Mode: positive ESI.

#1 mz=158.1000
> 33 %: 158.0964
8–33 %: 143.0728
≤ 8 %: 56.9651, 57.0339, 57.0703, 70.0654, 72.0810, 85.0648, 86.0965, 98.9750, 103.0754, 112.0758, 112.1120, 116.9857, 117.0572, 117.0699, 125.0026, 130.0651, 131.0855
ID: Small ions: 112.1120 C7H14N+, 86.0965 C5H12N+, 72.0810 C4H10N+, 70.0654 C4H8N+, 57.0703 C4H9+. No formula scored well. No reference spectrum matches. It comes off at 1.9 min.

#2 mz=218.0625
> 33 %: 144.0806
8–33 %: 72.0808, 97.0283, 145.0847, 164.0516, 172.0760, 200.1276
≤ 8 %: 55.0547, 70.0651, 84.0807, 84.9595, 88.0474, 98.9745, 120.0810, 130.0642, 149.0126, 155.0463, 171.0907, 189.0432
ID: Candidate ion formulas, none certain: C12H12NOS+ 0.64. Under C12H12NOS+: peaks explained: 172.0760 C11H10NO+, 144.0806 C10H10N+, 130.0642 C9H8N+, 120.0810 C8H10N+, 70.0651 C4H8N+, 55.0547 C4H7+. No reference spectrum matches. It comes off at 2.0 min.

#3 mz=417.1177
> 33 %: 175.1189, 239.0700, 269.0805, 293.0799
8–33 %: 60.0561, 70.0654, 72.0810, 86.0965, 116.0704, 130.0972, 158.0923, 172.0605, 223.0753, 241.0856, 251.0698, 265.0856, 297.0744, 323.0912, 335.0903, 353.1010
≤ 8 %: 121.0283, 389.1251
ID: Losses from the precursor: CH2O2 + H2O to 353.1010, C6H8O6 to 241.0856. Small ions: 172.0605 C7H10NO4+, 158.0923 C6H12N3O2+, 130.0972 C5H12N3O+, 116.0704 C5H10NO2+, 86.0965 C5H12N+, 72.0810 C4H10N+, 70.0654 C4H8N+. Candidate ion formulas, none certain: C14H21N6O7S+ 0.08. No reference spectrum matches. It comes off at 2.0 min.

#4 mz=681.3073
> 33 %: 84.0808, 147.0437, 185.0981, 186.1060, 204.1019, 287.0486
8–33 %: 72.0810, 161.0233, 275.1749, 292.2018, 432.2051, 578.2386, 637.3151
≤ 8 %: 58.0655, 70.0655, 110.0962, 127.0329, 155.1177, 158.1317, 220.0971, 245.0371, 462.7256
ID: Small ions: 155.1177 C8H15N2O+, 110.0962 C7H12N+, 84.0808 C5H10N+, 72.0810 C4H10N+, 70.0655 C4H8N+, 58.0655 C3H8N+. No formula scored well. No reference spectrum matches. It comes off at 2.0 min.

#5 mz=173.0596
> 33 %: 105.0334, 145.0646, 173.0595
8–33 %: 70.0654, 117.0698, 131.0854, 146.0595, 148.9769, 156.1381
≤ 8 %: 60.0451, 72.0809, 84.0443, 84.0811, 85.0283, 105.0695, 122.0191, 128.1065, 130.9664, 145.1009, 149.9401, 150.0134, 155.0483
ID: Losses from the precursor: CO to 145.0646. Small ions: 117.0698 C9H9+, 84.0811 C5H10N+, 70.0654 C4H8N+. No formula scored well. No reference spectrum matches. It comes off at 2.1 min.

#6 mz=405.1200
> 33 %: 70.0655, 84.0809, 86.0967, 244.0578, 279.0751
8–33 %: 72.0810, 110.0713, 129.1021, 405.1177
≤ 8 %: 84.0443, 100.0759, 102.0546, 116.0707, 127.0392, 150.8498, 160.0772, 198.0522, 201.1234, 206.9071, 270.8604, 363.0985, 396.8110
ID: Small ions: 129.1021 C6H13N2O+, 127.0392 C6H7O3+, 116.0707 C5H10NO2+, 110.0713 C5H8N3+, 102.0546 C4H8NO2+, 100.0759 C5H10NO+, 86.0967 C5H12N+, 84.0809 C5H10N+, 84.0443 C4H6NO+, 72.0810 C4H10N+, 70.0655 C4H8N+. No formula scored well. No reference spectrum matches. It comes off at 2.1 min.

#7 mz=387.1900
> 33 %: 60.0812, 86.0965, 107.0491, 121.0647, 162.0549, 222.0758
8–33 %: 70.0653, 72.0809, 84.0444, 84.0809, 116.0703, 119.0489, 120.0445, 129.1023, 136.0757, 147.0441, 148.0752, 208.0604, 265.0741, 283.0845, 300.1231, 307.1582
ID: Small ions: 136.0757 C8H10NO+, 129.1023 C6H13N2O+, 121.0647 C8H9O+, 116.0703 C5H10NO2+, 107.0491 C7H7O+, 86.0965 C5H12N+, 84.0809 C5H10N+, 84.0444 C4H6NO+, 72.0809 C4H10N+, 70.0653 C4H8N+, 60.0812 C3H10N+. Candidate ion formulas, none certain: C21H27N2O5+ 0.20. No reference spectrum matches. It comes off at 2.2 min.

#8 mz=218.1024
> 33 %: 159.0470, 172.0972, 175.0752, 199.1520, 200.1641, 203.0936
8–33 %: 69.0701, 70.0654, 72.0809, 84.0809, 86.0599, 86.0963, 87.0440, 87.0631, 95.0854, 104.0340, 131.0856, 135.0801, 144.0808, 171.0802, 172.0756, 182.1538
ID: Losses from the precursor: CH2O2 to 172.0972, C5H8O4 to 86.0599. Small ions: 172.0972 C8H14NO3+, 104.0340 C3H6NO3+, 87.0440 C4H7O2+, 86.0963 C5H12N+, 86.0599 C4H8NO+, 84.0809 C5H10N+, 72.0809 C4H10N+, 70.0654 C4H8N+, 69.0701 C5H9+. No formula scored well. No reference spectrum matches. It comes off at 2.2 min.

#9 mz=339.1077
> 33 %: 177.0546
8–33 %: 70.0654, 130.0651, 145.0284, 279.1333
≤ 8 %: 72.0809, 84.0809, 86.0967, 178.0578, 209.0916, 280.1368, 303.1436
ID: Losses from the precursor: C6H10O5 to 177.0546. Small ions: 130.0651 C9H8N+, 86.0967 C5H12N+, 84.0809 C5H10N+, 70.0654 C4H8N+. No formula scored well. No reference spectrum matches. It comes off at 2.2 min.

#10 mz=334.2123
> 33 %: 188.0704 [C11H10NO2+]
8–33 %: 84.0444 [C4H6NO+], 146.0599 [C9H8NO+], 159.0916 [C10H11N2+], 205.0969 [C11H13N2O2+]
≤ 8 %: 130.0499 [C5H8NO3+], 147.0440 [C9H7O2+], 189.0738, 225.1020
ID: Best ion formula, uncertain: C18H28N3O3+. It comes off at 2.2 min.

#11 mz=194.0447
> 33 %: 110.0599 [C6H8NO+ (loss of C3O3)], 194.0444 [C9H8NO4+ precursor]
8–33 %: 87.0441, 95.0490 [C6H7O+ (loss of C3HNO3)], 133.1010, 135.0438 [C8H7O2+ (loss of CHNO2)], 149.0471 [C8H7NO2+•], 151.0263 [C7H5NO3+•], 166.0496 [C8H8NO3+ (loss of CO)], 166.0863
≤ 8 %: 58.0655, 91.0542 [C7H7+], 95.0365 [C5H5NO+•], 107.0366, 108.0443 [C6H6NO+ (loss of C3H2O3)], 122.0599 [C7H8NO+ (loss of C2O3)], 123.0437 [C7H7O2+ (loss of C2HNO2)], 134.1045, 136.0755, 138.0548 [C7H8NO2+ (loss of C2O2)], 145.0280, 177.0546
ID: [M+H-H2O]+ of C9H9NO5; best candidate, uncertain: DIMBOA, COc1ccc2c(c1)OC(O)C(=O)N2O. It comes off at 2.2 min.
Candidates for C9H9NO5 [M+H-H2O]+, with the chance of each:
DIMBOA, COc1ccc2c(c1)OC(O)C(=O)N2O 0.59
none of these 0.41

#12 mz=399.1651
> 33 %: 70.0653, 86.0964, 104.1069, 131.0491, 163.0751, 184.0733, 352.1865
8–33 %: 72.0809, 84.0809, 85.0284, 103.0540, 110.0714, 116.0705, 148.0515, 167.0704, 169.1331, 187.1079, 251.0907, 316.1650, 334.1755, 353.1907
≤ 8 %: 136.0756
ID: Small ions: 167.0704 C9H11O3+, 136.0756 C8H10NO+, 116.0705 C5H10NO2+, 110.0714 C5H8N3+, 104.1069 C5H14NO+, 103.0540 C8H7+, 86.0964 C5H12N+, 85.0284 C4H5O2+, 84.0809 C5H10N+, 72.0809 C4H10N+, 70.0653 C4H8N+. Candidate ion formulas, none certain: C20H23N4O5+ 0.08. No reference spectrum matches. It comes off at 2.2 min.

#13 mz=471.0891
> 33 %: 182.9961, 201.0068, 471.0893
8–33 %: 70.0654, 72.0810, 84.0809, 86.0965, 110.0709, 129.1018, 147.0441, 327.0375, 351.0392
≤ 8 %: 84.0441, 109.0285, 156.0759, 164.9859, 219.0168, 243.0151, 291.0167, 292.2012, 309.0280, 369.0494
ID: Small ions: 129.1018 C6H13N2O+, 110.0709 C5H8N3+, 109.0285 C6H5O2+, 86.0965 C5H12N+, 84.0809 C5H10N+, 84.0441 C4H6NO+, 72.0810 C4H10N+, 70.0654 C4H8N+. No formula scored well. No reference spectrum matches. It comes off at 2.3 min.

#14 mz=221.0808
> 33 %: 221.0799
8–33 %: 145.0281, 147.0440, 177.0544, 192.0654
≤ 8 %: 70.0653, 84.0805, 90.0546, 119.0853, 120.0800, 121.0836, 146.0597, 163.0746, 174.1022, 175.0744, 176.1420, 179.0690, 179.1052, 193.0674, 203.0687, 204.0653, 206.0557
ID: Small ions: 84.0805 C5H10N+, 70.0653 C4H8N+. No formula scored well. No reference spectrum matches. It comes off at 2.3 min.

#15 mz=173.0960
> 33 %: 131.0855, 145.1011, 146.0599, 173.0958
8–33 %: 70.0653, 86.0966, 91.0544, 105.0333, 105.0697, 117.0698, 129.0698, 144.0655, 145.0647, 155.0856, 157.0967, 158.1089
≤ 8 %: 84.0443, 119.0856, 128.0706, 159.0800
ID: Losses from the precursor: H2O to 155.0856, CO to 145.1011, C2H4 to 145.0647, C2H2O to 131.0855. Small ions: 155.0856 C12H11+, 145.1011 C11H13+, 131.0855 C10H11+, 129.0698 C10H9+, 119.0856 C9H11+, 117.0698 C9H9+, 105.0697 C8H9+, 91.0544 C7H7+. No formula scored well. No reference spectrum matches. It comes off at 2.4 min.

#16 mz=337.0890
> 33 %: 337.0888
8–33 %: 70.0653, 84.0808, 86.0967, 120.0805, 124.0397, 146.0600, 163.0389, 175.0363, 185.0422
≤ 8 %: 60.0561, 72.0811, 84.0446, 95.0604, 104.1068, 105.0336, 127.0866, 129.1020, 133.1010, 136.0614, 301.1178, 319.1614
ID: Losses from the precursor: C6H10O5 to 175.0363. Small ions: 136.0614 C5H6N5+, 133.1010 C10H13+, 129.1020 C6H13N2O+, 127.0866 C6H11N2O+, 124.0397 C6H6NO2+, 120.0805 C8H10N+, 104.1068 C5H14NO+, 95.0604 C5H7N2+, 86.0967 C5H12N+, 84.0808 C5H10N+, 84.0446 C4H6NO+, 72.0811 C4H10N+, 70.0653 C4H8N+. No formula scored well. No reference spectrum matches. It comes off at 2.5 min.

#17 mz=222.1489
> 33 %: 204.1381 [C13H18NO+ (loss of H2O)], 222.1486 [C13H20NO2+ precursor]
≤ 8 %: 83.0857 [C6H11+], 95.0490 [C6H7O+], 108.0805 [C7H10N+], 119.0852 [C9H11+], 120.0807 [C8H10N+], 121.0645 [C8H9O+], 147.0434, 163.0751 [C10H11O2+ (loss of C3H9N)], 163.1229, 176.1436 [C12H18N+ (loss of CH2O2)], 177.0909 [C11H13O2+ (loss of C2H7N)], 180.0209, 205.1419
ID: Best ion formula, uncertain: C13H20NO2+. This scan alone may not settle the call. It comes off at 2.5 min.

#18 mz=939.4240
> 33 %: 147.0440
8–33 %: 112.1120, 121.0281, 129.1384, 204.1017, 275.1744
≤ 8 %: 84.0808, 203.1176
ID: Small ions: 129.1384 C7H17N2+, 112.1120 C7H14N+, 84.0808 C5H10N+. No formula scored well. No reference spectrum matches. It comes off at 2.6 min.

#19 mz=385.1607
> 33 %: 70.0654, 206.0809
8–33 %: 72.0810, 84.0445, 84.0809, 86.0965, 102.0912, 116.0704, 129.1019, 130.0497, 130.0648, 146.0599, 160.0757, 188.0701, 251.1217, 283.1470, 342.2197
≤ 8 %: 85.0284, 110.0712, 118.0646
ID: Candidate ion formulas, none certain: C18H29N2O3S2+ 0.61; C17H25N2O8+ 0.13. The first would be C18H28N2O3S2 as [M+H]+. Under C18H29N2O3S2+: peaks explained: 283.1470 C14H23N2O2S+, 251.1217 C13H19N2OS+, 206.0809 C11H12NO3+, 188.0701 C11H10NO2+, 160.0757 C10H10NO+, 146.0599 C9H8NO+, 130.0648 C9H8N+, 130.0497 C5H8NO3+, 129.1019 C6H13N2O+, 118.0646 C8H8N+, 116.0704 C5H10NO2+, 102.0912 C5H12NO+, 86.0965 C5H12N+, 85.0284 C4H5O2+, 84.0809 C5H10N+, 84.0445 C4H6NO+, 72.0810 C4H10N+, 70.0654 C4H8N+. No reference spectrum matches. It comes off at 2.6 min.

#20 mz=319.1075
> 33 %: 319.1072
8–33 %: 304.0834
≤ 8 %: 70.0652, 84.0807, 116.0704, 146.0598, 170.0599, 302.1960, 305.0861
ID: Candidate ion formulas, none certain: C19H15N2O3+ 0.70. The first would be C19H14N2O3 as [M+H]+. Under C19H15N2O3+: assigned ions: 170.0599 C11H8NO+, 146.0598 C9H8NO+. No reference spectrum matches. It comes off at 2.6 min.

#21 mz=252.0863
> 33 %: 120.0807 [C8H10N+ phenylalanine immonium], 188.0702 [C11H10NO2+ (loss of CH2O2 + H2O)], 206.0809 [C11H12NO3+ (loss of CH2O2)]
8–33 %: 70.0655 [C4H8N+], 84.0810 [C5H10N+], 86.0963, 137.1076, 145.0290 [C9H5O2+], 146.0595 [C9H8NO+], 177.0550 [C10H9O3+ (loss of C2H5NO2)], 211.1442
≤ 8 %: 107.0490 [C7H7O+], 121.0838, 166.0865 [C9H12NO2+ (loss of C3H2O3)], 175.0392 [C10H7O3+ (loss of C2H7NO2)], 215.1196, 234.1499
ID: [M+H]+ of C12H13NO5, probably n-carboxyacetyl-d-phenylalanine, O=C(O)CC(=O)NC(Cc1ccccc1)C(=O)O. Class: Carboxylic acids and derivatives. It comes off at 2.6 min.
Candidates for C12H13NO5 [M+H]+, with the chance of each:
n-carboxyacetyl-d-phenylalanine, O=C(O)CC(=O)NC(Cc1ccccc1)C(=O)O 0.71
none of these 0.29

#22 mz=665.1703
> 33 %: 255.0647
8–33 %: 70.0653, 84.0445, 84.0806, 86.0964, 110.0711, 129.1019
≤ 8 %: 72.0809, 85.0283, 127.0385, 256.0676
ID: Small ions: 129.1019 C6H13N2O+, 110.0711 C5H8N3+, 86.0964 C5H12N+, 85.0283 C4H5O2+, 84.0806 C5H10N+, 84.0445 C4H6NO+, 72.0809 C4H10N+, 70.0653 C4H8N+. No formula scored well. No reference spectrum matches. It comes off at 2.6 min.

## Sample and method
Source given for the study: C57BL/6N
MS platform: Q Exactive
Method: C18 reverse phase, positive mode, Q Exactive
Extract: methanol-water (1:1)
Material: control food
Time: surgery
Latitude and longitude as deposited: 42.06 N, 87.67 W
Data set: ONR Primary - Stool
